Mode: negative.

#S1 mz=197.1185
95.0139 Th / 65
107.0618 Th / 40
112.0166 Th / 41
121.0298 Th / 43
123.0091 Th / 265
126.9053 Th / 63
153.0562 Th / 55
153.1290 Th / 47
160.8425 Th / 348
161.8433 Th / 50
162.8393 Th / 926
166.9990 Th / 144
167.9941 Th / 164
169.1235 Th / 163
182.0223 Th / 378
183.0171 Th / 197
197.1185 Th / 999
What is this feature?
Ion formula probably C11H17O3-. This spectrum alone may not be enough to confirm it. Some main peaks are unassigned, so the spectrum may be mixed. CE 27.5.

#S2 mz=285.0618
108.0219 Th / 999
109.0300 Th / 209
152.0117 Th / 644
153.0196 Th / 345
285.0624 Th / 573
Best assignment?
[M-H]- of C12H14O8; a weak lead is O=C(O)c1cc(OC2OCC(O)C(O)C2O)ccc1O or something close to it. Likely class: Organooxygen compounds. (p = 0.53). CE 27.5.
Structure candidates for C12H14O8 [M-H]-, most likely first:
O=C(O)c1cc(OC2OCC(O)C(O)C2O)ccc1O, p=0.41
2,3-dihydroxybenzoic acid, O=C(O)c1cccc(OC2OCC(O)C(O)C2O)c1O, p=0.04
something else, p=0.55
Assigned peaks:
m/z 108.0219 C6H4O2-•
m/z 109.0300 C6H5O2- loss of C6H8O6
m/z 152.0117 C7H4O4-•
m/z 153.0196 C7H5O4- loss of C5H8O4
m/z 285.0624 C12H13O8- (precursor)

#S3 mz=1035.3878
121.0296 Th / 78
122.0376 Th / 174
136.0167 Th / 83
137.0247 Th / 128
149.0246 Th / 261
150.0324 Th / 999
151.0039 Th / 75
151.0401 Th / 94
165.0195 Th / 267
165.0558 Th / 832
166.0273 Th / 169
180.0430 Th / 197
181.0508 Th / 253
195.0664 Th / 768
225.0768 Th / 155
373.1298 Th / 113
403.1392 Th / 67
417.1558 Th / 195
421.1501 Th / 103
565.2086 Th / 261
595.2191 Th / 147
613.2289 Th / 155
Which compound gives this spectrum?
Likely formula C52H62O19 ([M+HCOO]-, ion C53H63O21-). (p = 0.79). CE 27.5.
Assigned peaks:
m/z 121.0296 C7H5O2-
m/z 122.0376 C7H6O2-•
m/z 137.0247 C7H5O3-
m/z 149.0246 C8H5O3-
m/z 150.0324 C8H6O3-•
m/z 151.0401 C8H7O3-
m/z 165.0195 C8H5O4-
m/z 165.0558 C9H9O3-
m/z 166.0273 C8H6O4-•
m/z 180.0430 C9H8O4-•
m/z 181.0508 C9H9O4-
m/z 195.0664 C10H11O4-
m/z 225.0768 C11H13O5-
m/z 373.1298 C20H21O7-
m/z 403.1392 C21H23O8-
m/z 417.1558 C22H25O8-
m/z 421.1501 C21H25O9-
m/z 595.2191 C32H35O11-
m/z 613.2289 C32H37O12-

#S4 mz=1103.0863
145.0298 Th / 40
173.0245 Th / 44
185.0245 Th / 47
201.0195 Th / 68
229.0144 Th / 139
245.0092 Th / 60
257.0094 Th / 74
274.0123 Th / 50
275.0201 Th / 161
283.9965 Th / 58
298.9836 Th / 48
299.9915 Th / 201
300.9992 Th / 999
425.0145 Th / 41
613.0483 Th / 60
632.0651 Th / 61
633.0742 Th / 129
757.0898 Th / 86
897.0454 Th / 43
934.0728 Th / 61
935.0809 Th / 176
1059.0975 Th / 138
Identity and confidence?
[M-H]- of C48H32O31; a weak lead is O=C(OC1OC2COC(=O)c3cc(O)c(O)c(O)c3-c3c(cc(O)c(O)c3O)C(=O)OC2C2OC(=O)c3cc(O)c(O)c(O)c3-c3c(cc(O)c(O)c3O)C(=O)OC12)c1cc(O)c(O)c(Oc2c(C(=O)O)cc(O)c(O)c2O)c1 or something close to it. Likely class: Tannins. (p = 0.52). CE 27.5.
Assigned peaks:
m/z 145.0298 C9H5O2-
m/z 275.0201 C13H7O7-
m/z 613.0483 C27H17O17-
m/z 897.0454 C41H21O24-
m/z 935.0809 C41H27O26- loss of C7H4O5
m/z 1059.0975 C47H31O29- loss of CO2

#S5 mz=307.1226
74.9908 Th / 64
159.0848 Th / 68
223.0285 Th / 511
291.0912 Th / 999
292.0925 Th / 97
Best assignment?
Tentative formulas, best first: C13H23O6S- (score 0.61, explains 83%). Assuming C13H23O6S-: peaks explained: 291.0912 C12H19O6S-, 223.0285 C7H11O6S-, 159.0848 C8H15OS-, 74.9908 C2H3OS-. CE 27.5.

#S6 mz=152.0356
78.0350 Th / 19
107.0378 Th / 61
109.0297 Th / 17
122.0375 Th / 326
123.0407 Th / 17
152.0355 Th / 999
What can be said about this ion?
Likely formula C7H7NO3 ([M-H]-, ion C7H6NO3-). CE 27.5.

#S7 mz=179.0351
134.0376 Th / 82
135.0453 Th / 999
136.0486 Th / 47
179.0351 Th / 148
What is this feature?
Likely Caffeic acid, O=C(O)C=Cc1ccc(O)c(O)c1 (C9H8O4, [M-H]-). Likely class: Cinnamic acids and derivatives. (p = 0.87). CE 27.5.
Structure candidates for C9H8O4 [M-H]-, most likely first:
Caffeic acid, O=C(O)C=Cc1ccc(O)c(O)c1, p=0.87
something else, p=0.13
Assigned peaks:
m/z 135.0453 C8H7O2- loss of CO2
m/z 179.0351 C9H7O4- (precursor)

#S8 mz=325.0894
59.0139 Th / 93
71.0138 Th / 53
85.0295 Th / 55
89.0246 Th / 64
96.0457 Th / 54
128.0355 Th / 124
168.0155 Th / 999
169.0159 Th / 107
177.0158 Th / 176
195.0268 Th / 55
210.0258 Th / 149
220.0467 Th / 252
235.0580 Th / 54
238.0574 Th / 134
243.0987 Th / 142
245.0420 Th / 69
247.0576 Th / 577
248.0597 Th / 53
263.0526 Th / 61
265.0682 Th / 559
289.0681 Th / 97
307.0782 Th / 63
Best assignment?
Neutral losses: C2H4O2 to 265.0682. By mass alone: 128.0355 C5H6NO3-, 96.0457 C5H6NO-, 89.0246 C3H5O3-, 85.0295 C4H5O2-, 71.0138 C3H3O2-, 59.0139 C2H3O2-. CE 27.5.

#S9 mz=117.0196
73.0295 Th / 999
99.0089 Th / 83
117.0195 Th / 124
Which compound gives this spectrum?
Likely Succinic acid, O=C(O)CCC(=O)O (C4H6O4, [M-H]-). (p = 0.73). CE 27.5.
Structure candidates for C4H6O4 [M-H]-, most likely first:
Succinic acid, O=C(O)CCC(=O)O, p=0.73
something else, p=0.27
Assigned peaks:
m/z 73.0295 C3H5O2- loss of CO2
m/z 99.0089 C4H3O3- loss of H2O
m/z 117.0195 C4H5O4- (precursor)

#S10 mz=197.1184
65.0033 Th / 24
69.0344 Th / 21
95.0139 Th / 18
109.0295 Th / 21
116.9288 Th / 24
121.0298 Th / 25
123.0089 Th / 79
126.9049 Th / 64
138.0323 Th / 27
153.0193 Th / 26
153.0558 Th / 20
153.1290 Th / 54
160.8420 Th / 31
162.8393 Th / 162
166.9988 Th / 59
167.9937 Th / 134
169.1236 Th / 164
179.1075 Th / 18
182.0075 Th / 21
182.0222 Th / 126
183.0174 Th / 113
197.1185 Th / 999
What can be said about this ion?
Composition C11H17O3-; not identified further. CE 27.5.

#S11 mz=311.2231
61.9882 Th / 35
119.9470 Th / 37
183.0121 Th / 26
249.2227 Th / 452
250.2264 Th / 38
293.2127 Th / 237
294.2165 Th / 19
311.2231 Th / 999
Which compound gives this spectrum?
Ion formula probably C18H31O4-. This spectrum alone may not be enough to confirm it. (p = 0.78). CE 27.5.
Assigned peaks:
m/z 249.2227 C17H29O- loss of CH2O3
m/z 293.2127 C18H29O3- loss of H2O
m/z 311.2231 C18H31O4- (precursor)

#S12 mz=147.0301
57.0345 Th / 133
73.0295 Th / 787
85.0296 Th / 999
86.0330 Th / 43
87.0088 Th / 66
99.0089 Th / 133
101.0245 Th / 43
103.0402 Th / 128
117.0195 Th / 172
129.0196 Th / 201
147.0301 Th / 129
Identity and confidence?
Tentatively Hydroxymethylsuccinic acid, O=C(O)CC(CO)C(=O)O (C5H8O5, [M-H]-). (p = 0.56). CE 27.5.
Structure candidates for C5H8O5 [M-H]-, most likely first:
Hydroxymethylsuccinic acid, O=C(O)CC(CO)C(=O)O, p=0.56
something else, p=0.44
Assigned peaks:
m/z 57.0345 C3H5O- loss of C2H2O4
m/z 73.0295 C3H5O2- loss of C2H2O3
m/z 85.0296 C4H5O2- loss of CH2O3
m/z 87.0088 C3H3O3- loss of C2H4O2
m/z 99.0089 C4H3O3- loss of CH4O2
m/z 101.0245 C4H5O3- loss of CH2O2
m/z 103.0402 C4H7O3- loss of CO2
m/z 117.0195 C4H5O4- loss of CH2O
m/z 129.0196 C5H5O4- loss of H2O
m/z 147.0301 C5H7O5- (precursor)

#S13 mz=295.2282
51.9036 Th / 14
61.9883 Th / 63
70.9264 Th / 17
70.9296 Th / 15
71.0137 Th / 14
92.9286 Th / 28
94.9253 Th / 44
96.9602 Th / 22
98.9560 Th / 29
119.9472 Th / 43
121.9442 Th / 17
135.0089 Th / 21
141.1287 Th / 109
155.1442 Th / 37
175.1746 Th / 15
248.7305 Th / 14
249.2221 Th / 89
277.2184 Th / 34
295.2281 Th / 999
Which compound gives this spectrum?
Composition C18H31O3-; not identified further. CE 27.5.

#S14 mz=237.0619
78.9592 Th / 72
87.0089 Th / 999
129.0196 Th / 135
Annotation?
Tentatively O=C(O)C(=O)CC(O)C(O)C(O)C(O)CO (C8H14O8, [M-H]-). (p = 0.52). CE 27.5.
Structure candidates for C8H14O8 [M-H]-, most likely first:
O=C(O)C(=O)CC(O)C(O)C(O)C(O)CO, p=0.52
3-Deoxy-manno-oct-2-ulosonic acid, O=C(O)C1(O)CC(O)C(O)C(C(O)CO)O1, p=0.26
something else, p=0.22
Assigned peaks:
m/z 87.0089 C3H3O3- loss of C5H10O5
m/z 129.0196 C5H5O4- loss of C3H8O4

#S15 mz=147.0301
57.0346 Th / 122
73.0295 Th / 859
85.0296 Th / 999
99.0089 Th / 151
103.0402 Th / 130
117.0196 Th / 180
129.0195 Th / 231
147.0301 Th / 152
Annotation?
Tentatively Hydroxymethylsuccinic acid, O=C(O)CC(CO)C(=O)O (C5H8O5, [M-H]-). (p = 0.56). CE 27.5.
Structure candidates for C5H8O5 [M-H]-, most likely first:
Hydroxymethylsuccinic acid, O=C(O)CC(CO)C(=O)O, p=0.56
something else, p=0.44
Assigned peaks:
m/z 57.0346 C3H5O- loss of C2H2O4
m/z 73.0295 C3H5O2- loss of C2H2O3
m/z 85.0296 C4H5O2- loss of CH2O3
m/z 99.0089 C4H3O3- loss of CH4O2
m/z 103.0402 C4H7O3- loss of CO2
m/z 117.0196 C4H5O4- loss of CH2O
m/z 129.0195 C5H5O4- loss of H2O
m/z 147.0301 C5H7O5- (precursor)

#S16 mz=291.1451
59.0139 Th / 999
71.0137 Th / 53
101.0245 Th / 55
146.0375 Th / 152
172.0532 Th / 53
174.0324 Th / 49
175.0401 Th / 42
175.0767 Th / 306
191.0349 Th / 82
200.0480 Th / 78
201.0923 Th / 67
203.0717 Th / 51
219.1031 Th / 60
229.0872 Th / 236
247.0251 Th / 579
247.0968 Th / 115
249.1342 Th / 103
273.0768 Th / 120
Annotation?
Ion formula probably C13H23O7-. (p = 0.77). CE 27.5.
Assigned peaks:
m/z 59.0139 C2H3O2-
m/z 71.0137 C3H3O2-
m/z 101.0245 C4H5O3- loss of C9H18O4
m/z 146.0375 C9H6O2-•
m/z 175.0401 C10H7O3- loss of C3H16O4
m/z 175.0767 C11H11O2- loss of C2H12O5
m/z 201.0923 C13H13O2- loss of H10O5
m/z 203.0717 C12H11O3- loss of CH12O4
m/z 219.1031 C13H15O3- loss of H8O4
m/z 249.1342 C11H21O6- loss of C2H2O

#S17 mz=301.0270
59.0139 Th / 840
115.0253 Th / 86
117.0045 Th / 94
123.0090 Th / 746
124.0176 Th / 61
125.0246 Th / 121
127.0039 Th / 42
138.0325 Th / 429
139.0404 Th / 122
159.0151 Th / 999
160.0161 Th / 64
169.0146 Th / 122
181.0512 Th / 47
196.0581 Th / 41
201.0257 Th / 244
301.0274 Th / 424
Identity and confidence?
By mass alone: 59.0139 C2H3O2-. CE 27.5.

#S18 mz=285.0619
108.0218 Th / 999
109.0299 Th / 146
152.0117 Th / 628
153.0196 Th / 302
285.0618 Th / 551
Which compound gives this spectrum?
[M-H]- of C12H14O8; a weak lead is O=C(O)c1cc(OC2OCC(O)C(O)C2O)ccc1O or something close to it. Likely class: Organooxygen compounds. (p = 0.53). CE 27.5.
Structure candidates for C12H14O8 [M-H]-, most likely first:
O=C(O)c1cc(OC2OCC(O)C(O)C2O)ccc1O, p=0.41
2,3-dihydroxybenzoic acid, O=C(O)c1cccc(OC2OCC(O)C(O)C2O)c1O, p=0.04
something else, p=0.55
Assigned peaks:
m/z 108.0218 C6H4O2-•
m/z 109.0299 C6H5O2- loss of C6H8O6
m/z 152.0117 C7H4O4-•
m/z 153.0196 C7H5O4- loss of C5H8O4
m/z 285.0618 C12H13O8- (precursor)

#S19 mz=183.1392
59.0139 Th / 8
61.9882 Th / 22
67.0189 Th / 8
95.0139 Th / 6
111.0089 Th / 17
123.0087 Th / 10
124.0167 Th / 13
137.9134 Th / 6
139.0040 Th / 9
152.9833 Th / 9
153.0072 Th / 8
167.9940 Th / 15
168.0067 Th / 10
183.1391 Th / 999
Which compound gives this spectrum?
Ion formula probably C11H19O2-. CE 27.5.

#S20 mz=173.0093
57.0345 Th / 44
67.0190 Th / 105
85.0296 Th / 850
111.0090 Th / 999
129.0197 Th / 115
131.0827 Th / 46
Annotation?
Likely Aconitic acid, O=C(O)C=C(CC(=O)O)C(=O)O (C6H6O6, [M-H]-). Likely class: Carboxylic acids and derivatives. (p = 0.85). CE 27.5.
Structure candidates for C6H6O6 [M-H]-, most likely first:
Aconitic acid, O=C(O)C=C(CC(=O)O)C(=O)O, p=0.85
something else, p=0.15
Assigned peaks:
m/z 57.0345 C3H5O- loss of C3O5
m/z 67.0190 C4H3O- loss of C2H2O5
m/z 85.0296 C4H5O2- loss of C2O4
m/z 111.0090 C5H3O3- loss of CH2O3
m/z 129.0197 C5H5O4- loss of CO2

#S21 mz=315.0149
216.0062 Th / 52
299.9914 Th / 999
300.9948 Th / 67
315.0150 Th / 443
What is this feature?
[M-H]- of C15H8O8; a weak lead is 3-O-methylellagic acid, COc1c(O)cc2c(=O)oc3c(O)c(O)cc4c(=O)oc1c2c34 or something close to it. (p = 0.51). CE 27.5.
Structure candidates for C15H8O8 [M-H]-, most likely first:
3-O-methylellagic acid, COc1c(O)cc2c(=O)oc3c(O)c(O)cc4c(=O)oc1c2c34, p=0.28
COc1cc2c(=O)oc3c(O)c(O)cc4c(=O)oc(c1O)c2c34, p=0.11
COc1c(O)cc2oc(=O)c3cc(O)c(O)c4oc(=O)c1c2c43 (in silico), p=0.07
something else, p=0.54

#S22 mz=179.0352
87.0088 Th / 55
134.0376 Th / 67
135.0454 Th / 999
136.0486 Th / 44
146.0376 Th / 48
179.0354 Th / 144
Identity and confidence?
Likely Caffeic acid, O=C(O)C=Cc1ccc(O)c(O)c1 (C9H8O4, [M-H]-). Likely class: Cinnamic acids and derivatives. (p = 0.86). CE 27.5.
Structure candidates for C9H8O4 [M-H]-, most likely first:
Caffeic acid, O=C(O)C=Cc1ccc(O)c(O)c1, p=0.86
something else, p=0.14
Assigned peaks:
m/z 87.0088 C3H3O3- loss of C6H4O
m/z 135.0454 C8H7O2- loss of CO2
m/z 179.0354 C9H7O4- (precursor)

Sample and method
Study organism: Stachyurus yunnanensis
Mass spectrometer: Q Exactive
Dataset: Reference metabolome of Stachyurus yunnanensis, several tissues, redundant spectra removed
